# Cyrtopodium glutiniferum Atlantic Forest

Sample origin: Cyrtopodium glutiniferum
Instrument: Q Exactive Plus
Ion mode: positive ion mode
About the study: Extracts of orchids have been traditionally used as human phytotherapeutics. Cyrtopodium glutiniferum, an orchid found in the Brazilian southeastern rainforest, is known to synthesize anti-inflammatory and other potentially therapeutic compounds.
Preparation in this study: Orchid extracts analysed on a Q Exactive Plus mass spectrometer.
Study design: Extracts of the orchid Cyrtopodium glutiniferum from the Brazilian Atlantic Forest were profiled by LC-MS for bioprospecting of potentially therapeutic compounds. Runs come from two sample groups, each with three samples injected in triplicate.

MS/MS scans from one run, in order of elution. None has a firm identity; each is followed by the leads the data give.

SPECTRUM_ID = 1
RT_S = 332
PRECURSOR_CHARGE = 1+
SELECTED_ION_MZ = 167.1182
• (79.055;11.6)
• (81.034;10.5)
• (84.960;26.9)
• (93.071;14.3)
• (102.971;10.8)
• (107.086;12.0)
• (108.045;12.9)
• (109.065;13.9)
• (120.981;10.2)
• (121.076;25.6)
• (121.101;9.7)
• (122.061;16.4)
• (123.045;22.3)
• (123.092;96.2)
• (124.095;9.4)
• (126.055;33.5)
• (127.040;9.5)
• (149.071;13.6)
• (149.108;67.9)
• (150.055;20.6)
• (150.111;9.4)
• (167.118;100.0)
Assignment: Ion C9H15N2O+, likely [M+H]+ of C9H14N2O; structure open. (p = 0.83).
Assigned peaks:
167.118 C9H15N2O+ (precursor)
149.108 C9H13N2+
123.092 C7H11N2+
122.061 C7H8NO+
121.076 C7H9N2+
109.065 C7H9O+
108.045 C6H6NO+
107.086 C8H11+
93.071 C7H9+
81.034 C5H5O+
79.055 C6H7+

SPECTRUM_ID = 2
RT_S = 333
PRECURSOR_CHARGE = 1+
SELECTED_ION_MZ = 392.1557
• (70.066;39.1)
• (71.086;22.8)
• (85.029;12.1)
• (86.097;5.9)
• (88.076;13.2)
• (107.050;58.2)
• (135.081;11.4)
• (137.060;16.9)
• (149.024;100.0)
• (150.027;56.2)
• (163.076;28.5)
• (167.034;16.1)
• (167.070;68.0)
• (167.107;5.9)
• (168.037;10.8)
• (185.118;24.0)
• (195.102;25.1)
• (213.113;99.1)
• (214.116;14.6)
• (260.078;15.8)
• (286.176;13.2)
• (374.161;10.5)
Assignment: Best ion formula, uncertain: C16H26NO10+. (p = 0.79).
Assigned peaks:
260.078 C10H14NO7+
213.113 C11H17O4+
195.102 C11H15O3+
185.118 C10H17O3+
167.107 C10H15O2+
167.070 C9H11O3+
167.034 C8H7O4+
163.076 C10H11O2+
149.024 C8H5O3+
137.060 C8H9O2+
135.081 C9H11O+
107.050 C7H7O+
85.029 C4H5O2+
71.086 C5H11+

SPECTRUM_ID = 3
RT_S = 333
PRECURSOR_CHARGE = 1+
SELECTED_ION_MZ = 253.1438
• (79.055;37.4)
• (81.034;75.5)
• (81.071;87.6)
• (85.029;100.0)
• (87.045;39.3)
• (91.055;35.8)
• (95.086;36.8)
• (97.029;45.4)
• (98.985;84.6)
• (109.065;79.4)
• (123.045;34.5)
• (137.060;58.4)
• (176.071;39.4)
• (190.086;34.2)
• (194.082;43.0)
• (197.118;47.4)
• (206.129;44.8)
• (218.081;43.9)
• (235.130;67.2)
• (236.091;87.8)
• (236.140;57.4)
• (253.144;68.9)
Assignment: Best ion formula, uncertain: C14H21O4+. (p = 0.79).
Assigned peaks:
253.144 C14H21O4+ (precursor)
197.118 C11H17O3+
137.060 C8H9O2+
123.045 C7H7O2+
109.065 C7H9O+
97.029 C5H5O2+
95.086 C7H11+
91.055 C7H7+
87.045 C4H7O2+
85.029 C4H5O2+
81.071 C6H9+
81.034 C5H5O+
79.055 C6H7+

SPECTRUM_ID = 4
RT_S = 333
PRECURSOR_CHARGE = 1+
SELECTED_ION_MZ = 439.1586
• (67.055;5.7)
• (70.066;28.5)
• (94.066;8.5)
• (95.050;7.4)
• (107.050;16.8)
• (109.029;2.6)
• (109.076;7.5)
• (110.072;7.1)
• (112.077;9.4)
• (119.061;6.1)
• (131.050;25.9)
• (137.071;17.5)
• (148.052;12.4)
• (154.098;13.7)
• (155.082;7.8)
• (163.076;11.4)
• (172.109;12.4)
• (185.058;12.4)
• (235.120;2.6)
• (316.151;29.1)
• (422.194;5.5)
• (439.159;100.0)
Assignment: Low-mass fragments fit 172.109 C7H14N3O2+, 155.082 C7H11N2O2+, 154.098 C7H12N3O+, 119.061 C7H7N2+, 112.077 C6H10NO+, 110.072 C5H8N3+, 109.076 C6H9N2+, 109.029 C6H5O2+, 107.050 C7H7O+, 95.050 C6H7O+, 94.066 C6H8N+. Often a marker: 110.072 (histidine immonium); isomers are possible. No formula scored well. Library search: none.

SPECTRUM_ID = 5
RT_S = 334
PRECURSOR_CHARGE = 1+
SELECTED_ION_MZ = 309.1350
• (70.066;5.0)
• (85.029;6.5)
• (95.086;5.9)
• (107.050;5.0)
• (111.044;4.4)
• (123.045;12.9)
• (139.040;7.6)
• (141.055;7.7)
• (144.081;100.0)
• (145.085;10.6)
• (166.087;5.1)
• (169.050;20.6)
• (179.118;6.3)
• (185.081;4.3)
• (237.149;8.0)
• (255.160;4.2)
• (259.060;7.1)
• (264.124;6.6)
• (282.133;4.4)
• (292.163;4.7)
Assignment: Low-mass fragments fit 144.081 C10H10N+, 141.055 C7H9O3+, 139.040 C7H7O3+, 123.045 C7H7O2+, 107.050 C7H7O+, 95.086 C7H11+, 85.029 C4H5O2+, 70.066 C4H8N+. Tentative formulas, best first: C17H17N4O2+ 0.19. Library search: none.

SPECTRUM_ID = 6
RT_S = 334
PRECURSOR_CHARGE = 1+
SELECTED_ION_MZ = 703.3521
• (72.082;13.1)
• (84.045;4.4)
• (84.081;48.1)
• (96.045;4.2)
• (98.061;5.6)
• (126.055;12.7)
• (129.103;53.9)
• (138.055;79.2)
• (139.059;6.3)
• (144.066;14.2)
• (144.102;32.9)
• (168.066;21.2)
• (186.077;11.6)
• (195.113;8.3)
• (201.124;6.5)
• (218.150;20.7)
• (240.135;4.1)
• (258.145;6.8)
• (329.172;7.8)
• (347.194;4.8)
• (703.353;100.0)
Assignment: Best ion formula, uncertain: C30H51N6O13+. (p = 0.65).
Assigned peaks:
703.353 C30H51N6O13+ (precursor)
347.194 C14H27N4O6+
329.172 C15H25N2O6+
258.145 C11H20N3O4+
240.135 C11H18N3O3+
218.150 C9H20N3O3+
201.124 C9H17N2O3+
195.113 C10H15N2O2+
186.077 C8H12NO4+
168.066 C8H10NO3+
144.102 C7H14NO2+
144.066 C6H10NO3+
138.055 C7H8NO2+
129.103 C6H13N2O+
126.055 C6H8NO2+
98.061 C5H8NO+
96.045 C5H6NO+
84.081 C5H10N+
84.045 C4H6NO+
72.082 C4H10N+

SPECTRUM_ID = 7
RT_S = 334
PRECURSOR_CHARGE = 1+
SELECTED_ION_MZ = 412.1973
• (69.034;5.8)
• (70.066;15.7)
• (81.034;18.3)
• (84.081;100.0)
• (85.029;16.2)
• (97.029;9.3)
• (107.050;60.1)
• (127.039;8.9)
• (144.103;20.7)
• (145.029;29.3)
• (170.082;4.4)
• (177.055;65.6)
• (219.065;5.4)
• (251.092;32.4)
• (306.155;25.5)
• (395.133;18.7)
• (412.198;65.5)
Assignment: Low-mass fragments fit 144.103 C7H14NO2+, 107.050 C7H7O+, 97.029 C5H5O2+, 85.029 C4H5O2+, 84.081 C5H10N+, 70.066 C4H8N+, 69.034 C4H5O+. Often a marker: 84.081 (lysine or pipecolate immonium), 70.066 (proline immonium); isomers are possible. No formula scored well. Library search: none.

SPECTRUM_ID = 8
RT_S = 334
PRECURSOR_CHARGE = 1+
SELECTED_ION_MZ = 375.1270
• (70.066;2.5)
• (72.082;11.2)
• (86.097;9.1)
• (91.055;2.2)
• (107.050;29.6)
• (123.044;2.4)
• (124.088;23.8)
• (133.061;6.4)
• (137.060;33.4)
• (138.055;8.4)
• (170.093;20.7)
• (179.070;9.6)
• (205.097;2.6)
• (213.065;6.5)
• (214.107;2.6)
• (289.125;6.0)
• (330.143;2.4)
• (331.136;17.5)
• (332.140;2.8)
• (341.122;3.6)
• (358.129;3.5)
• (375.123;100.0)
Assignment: Low-mass fragments fit 124.088 C6H10N3+, 123.044 C7H7O2+, 107.050 C7H7O+, 91.055 C7H7+, 86.097 C5H12N+, 70.066 C4H8N+. Often a marker: 86.097 (leucine or isoleucine immonium); isomers are possible. No formula scored well. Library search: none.

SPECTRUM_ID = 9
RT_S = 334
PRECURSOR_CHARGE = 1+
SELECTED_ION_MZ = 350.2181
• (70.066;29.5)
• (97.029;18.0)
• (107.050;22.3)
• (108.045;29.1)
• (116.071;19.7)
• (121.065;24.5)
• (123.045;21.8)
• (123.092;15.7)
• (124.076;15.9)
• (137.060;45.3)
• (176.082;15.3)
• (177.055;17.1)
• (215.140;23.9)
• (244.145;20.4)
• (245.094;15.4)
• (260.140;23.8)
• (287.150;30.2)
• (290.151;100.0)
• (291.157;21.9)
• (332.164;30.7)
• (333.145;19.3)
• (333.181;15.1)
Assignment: Best ion formula, uncertain: C16H32NO7+. Another ion of the same compound would help confirm this.

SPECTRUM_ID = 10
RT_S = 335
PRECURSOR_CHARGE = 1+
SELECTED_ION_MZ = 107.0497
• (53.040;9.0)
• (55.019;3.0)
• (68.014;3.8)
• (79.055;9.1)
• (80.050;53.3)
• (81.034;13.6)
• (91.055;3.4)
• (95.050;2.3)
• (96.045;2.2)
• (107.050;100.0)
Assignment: Composition C7H7O+; not identified further. May be an in-source fragment.

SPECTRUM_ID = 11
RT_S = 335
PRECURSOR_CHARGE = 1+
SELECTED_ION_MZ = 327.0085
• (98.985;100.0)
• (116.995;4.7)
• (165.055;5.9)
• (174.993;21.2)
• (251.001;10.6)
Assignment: Best ion formula, uncertain: C9H19Cl3O4P+.

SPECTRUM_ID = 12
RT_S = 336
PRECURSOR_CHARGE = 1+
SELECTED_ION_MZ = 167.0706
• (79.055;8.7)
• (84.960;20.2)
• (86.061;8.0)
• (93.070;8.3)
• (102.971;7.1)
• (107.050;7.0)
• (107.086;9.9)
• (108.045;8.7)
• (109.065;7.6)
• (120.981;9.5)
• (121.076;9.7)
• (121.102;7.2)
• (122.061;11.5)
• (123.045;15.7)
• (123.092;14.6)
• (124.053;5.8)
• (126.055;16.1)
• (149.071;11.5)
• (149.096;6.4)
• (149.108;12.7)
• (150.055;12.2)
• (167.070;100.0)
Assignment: Composition C9H11O3+; not identified further. May be an in-source fragment.

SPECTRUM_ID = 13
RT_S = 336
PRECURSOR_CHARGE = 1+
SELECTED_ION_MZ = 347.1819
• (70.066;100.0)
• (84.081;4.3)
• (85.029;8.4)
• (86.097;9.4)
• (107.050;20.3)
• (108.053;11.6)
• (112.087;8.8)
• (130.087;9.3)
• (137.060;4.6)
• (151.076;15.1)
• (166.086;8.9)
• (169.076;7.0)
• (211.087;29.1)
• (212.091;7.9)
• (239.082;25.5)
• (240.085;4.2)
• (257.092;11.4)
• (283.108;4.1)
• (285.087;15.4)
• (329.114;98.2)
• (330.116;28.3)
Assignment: Low-mass fragments fit 130.087 C6H12NO2+, 112.087 C5H10N3+, 107.050 C7H7O+, 86.097 C5H12N+, 85.029 C4H5O2+. No formula scored well. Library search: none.

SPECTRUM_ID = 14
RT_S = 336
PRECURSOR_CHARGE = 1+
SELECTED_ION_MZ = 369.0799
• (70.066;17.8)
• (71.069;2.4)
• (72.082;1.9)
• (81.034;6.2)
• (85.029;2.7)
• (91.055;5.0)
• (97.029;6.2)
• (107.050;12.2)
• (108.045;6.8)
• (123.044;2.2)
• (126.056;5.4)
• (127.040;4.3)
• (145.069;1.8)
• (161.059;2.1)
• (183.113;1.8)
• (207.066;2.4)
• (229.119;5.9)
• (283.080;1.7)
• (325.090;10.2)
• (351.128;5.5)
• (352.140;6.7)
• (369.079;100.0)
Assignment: Mass differences fit CO2 to 325.090. Low-mass fragments fit 127.040 C6H7O3+, 126.056 C6H8NO2+, 123.044 C7H7O2+, 108.045 C6H6NO+, 107.050 C7H7O+, 97.029 C5H5O2+, 91.055 C7H7+, 85.029 C4H5O2+, 81.034 C5H5O+, 72.082 C4H10N+. Often a marker: 91.055 (benzyl or tropylium); isomers are possible. No formula scored well. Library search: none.

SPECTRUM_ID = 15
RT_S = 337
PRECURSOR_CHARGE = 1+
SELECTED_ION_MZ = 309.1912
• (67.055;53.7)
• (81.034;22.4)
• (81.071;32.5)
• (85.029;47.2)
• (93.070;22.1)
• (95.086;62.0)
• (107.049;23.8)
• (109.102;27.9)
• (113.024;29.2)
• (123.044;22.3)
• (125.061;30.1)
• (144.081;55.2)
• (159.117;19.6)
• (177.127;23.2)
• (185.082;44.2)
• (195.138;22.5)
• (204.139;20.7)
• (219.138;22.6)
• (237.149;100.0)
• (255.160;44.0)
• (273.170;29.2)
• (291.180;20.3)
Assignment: Mass differences fit 2 H2O to 273.170, 3 H2O to 255.160. Low-mass fragments fit 109.102 C8H13+, 107.049 C7H7O+, 95.086 C7H11+, 93.070 C7H9+, 85.029 C4H5O2+, 81.071 C6H9+, 81.034 C5H5O+. No formula scored well. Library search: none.

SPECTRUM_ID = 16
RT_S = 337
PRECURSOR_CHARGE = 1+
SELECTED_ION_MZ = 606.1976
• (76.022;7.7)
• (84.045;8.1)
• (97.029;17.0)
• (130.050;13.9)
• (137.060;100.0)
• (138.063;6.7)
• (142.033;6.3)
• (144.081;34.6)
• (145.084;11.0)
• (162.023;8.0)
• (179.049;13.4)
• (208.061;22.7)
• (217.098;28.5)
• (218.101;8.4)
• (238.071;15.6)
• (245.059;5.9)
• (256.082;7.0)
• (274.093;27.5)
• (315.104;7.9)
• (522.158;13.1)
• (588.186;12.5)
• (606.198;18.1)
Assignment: Best ion formula, uncertain: C24H36N3O13S+. (p = 0.59).
Assigned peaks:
606.198 C24H36N3O13S+ (precursor)
522.158 C23H28N3O9S+
315.104 C21H15O3+
274.093 C11H16NO7+
256.082 C11H14NO6+
238.071 C11H12NO5+
217.098 C12H13N2O2+
208.061 C10H10NO4+
162.023 C5H8NO3S+
144.081 C10H10N+
142.033 C6H8NOS+
137.060 C8H9O2+
130.050 C5H8NO3+
97.029 C5H5O2+
84.045 C4H6NO+
76.022 C2H6NS+

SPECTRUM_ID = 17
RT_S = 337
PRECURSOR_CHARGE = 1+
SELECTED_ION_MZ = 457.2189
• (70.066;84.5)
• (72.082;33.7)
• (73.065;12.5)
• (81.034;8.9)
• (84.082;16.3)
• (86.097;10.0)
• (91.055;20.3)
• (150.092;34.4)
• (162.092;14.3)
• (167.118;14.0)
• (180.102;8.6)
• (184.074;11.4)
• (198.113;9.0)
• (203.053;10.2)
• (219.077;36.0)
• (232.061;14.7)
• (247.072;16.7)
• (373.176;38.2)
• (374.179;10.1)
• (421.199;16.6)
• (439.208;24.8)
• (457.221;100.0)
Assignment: Ion C21H33N2O9+, likely [M+H]+ of C21H32N2O9; structure open. This scan alone may not settle the call. (p = 0.85).
Assigned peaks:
457.221 C21H33N2O9+ (precursor)
421.199 C21H29N2O7+
247.072 C12H11N2O4+
232.061 C12H10NO4+
219.077 C11H11N2O3+
203.053 C3H11N2O8+
198.113 C10H16NO3+
184.074 C9H12O4+•
180.102 C10H14NO2+
167.118 C9H15N2O+
162.092 C10H12NO+
150.092 C9H12NO+
91.055 C7H7+
86.097 C5H12N+
84.082 C5H10N+
81.034 C5H5O+
73.065 C4H9O+
72.082 C4H10N+
70.066 C4H8N+

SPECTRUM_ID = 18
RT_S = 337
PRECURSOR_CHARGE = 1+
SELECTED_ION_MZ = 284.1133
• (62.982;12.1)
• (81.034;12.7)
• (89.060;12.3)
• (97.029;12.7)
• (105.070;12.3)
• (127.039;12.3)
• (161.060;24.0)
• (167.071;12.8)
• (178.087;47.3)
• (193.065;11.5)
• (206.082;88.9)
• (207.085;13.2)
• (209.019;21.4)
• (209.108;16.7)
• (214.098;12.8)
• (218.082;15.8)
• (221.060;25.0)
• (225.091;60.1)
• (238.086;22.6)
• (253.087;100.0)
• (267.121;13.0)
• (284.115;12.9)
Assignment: Mass differences fit C8H13NO5 to 81.034. Low-mass fragments fit 127.039 C6H7O3+, 105.070 C8H9+, 97.029 C5H5O2+, 89.060 C4H9O2+, 81.034 C5H5O+. No formula scored well. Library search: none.

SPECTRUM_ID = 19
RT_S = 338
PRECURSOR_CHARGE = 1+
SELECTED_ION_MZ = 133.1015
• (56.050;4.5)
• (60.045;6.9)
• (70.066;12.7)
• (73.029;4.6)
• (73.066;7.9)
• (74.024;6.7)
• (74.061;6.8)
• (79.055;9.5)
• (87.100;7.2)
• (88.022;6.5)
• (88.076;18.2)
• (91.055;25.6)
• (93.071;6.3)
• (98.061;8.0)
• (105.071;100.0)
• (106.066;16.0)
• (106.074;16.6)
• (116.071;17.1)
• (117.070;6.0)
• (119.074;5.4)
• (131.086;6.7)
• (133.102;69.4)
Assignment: Mass differences fit C2H4 to 105.071, C3H6 to 91.055. Low-mass fragments fit 131.086 C10H11+, 117.070 C9H9+, 105.071 C8H9+, 93.071 C7H9+, 91.055 C7H7+, 79.055 C6H7+. Often a marker: 91.055 (benzyl or tropylium); isomers are possible. No formula scored well. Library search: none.

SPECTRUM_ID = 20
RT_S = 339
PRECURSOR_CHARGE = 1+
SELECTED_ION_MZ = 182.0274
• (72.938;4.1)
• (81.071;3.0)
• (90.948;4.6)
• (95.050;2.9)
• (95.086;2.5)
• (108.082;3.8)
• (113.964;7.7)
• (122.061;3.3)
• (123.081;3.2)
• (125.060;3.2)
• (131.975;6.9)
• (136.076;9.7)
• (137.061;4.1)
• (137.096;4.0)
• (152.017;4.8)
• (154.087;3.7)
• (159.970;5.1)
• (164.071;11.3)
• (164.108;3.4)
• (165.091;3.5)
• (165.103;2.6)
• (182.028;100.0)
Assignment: Mass differences fit CH2O to 152.017, C5H8 to 113.964. Low-mass fragments fit 122.061 C7H8NO+, 95.050 C6H7O+. No formula scored well. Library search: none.

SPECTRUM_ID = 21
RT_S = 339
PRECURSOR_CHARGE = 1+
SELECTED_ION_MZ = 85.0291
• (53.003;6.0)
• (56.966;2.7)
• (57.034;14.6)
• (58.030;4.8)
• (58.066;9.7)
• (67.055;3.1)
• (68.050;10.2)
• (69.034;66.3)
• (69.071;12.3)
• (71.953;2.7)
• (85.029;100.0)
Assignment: Best ion formula, uncertain: C4H5O2+.

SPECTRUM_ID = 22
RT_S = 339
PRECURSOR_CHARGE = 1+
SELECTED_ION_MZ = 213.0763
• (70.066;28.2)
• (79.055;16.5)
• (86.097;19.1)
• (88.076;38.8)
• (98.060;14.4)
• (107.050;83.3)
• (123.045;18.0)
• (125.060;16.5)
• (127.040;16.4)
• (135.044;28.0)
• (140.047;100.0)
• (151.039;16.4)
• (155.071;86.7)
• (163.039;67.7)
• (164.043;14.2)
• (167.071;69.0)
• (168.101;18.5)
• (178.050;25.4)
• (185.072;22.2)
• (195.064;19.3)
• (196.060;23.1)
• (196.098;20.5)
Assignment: Mass differences fit CH2O2 to 167.071. Low-mass fragments fit 155.071 C8H11O3+, 127.040 C6H7O3+, 125.060 C7H9O2+, 123.045 C7H7O2+, 107.050 C7H7O+, 79.055 C6H7+. No formula scored well. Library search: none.
